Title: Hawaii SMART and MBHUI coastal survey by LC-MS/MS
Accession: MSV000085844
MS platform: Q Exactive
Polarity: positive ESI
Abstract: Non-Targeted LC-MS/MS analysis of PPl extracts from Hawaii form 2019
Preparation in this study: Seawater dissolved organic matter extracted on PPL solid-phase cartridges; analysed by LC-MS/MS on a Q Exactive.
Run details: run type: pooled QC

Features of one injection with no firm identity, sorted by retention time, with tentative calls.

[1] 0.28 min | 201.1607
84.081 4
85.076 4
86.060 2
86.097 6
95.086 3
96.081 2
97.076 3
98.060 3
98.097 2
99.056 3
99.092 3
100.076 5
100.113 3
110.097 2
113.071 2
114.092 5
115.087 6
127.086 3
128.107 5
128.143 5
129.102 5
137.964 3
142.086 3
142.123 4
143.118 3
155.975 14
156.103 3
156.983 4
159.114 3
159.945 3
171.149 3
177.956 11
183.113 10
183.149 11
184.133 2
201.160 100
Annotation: Best ion formula, uncertain: C10H21N2O2+. The call may need more than this one scan.
Peak assignments: 201.160 = C10H21N2O2+ precursor; 184.133 = C10H18NO2+ loss of NH3; 183.149 = C10H19N2O+ loss of H2O; 171.149 = C9H19N2O+ loss of CH2O; 159.114 = C7H15N2O2+ loss of C3H6; 156.103 = C8H14NO2+ loss of C2H7N; 143.118 = C7H15N2O+ loss of C3H6O; 142.123 = C8H16NO+ loss of C2H5NO; 142.086 = C7H12NO2+ loss of C3H9N; 129.102 = C6H13N2O+ loss of C4H8O; 128.143 = C8H18N+ loss of C2H3NO2; 128.107 = C7H14NO+ loss of C3H7NO; 127.086 = C6H11N2O+ loss of C4H10O; 115.087 = C5H11N2O+ loss of C5H10O; 114.092 = C6H12NO+ loss of C4H9NO; 113.071 = C5H9N2O+ loss of C5H12O; 110.097 = C7H12N+ loss of C3H9NO2; 100.113 = C6H14N+; 100.076 = C5H10NO+; 99.092 = C5H11N2+; 99.056 = C4H7N2O+; 98.097 = C6H12N+; 98.060 = C5H8NO+; 97.076 = C5H9N2+; 96.081 = C6H10N+; 95.086 = C7H11+; 86.097 = C5H12N+; 86.060 = C4H8NO+; 85.076 = C4H9N2+; 84.081 = C5H10N+

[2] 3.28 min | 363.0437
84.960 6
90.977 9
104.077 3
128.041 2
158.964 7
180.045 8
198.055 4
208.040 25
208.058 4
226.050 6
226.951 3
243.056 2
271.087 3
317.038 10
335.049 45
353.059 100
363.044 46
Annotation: Losses from the precursor: CO to 335.049, CH2O2 to 317.038.

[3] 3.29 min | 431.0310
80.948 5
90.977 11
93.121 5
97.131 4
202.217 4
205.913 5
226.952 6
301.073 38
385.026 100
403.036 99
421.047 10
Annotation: Candidate ion formulas, none certain: C18H17Cl2O8+ (62% of fragment height). Losses from the precursor: CO to 403.036, CH2O2 to 385.026.
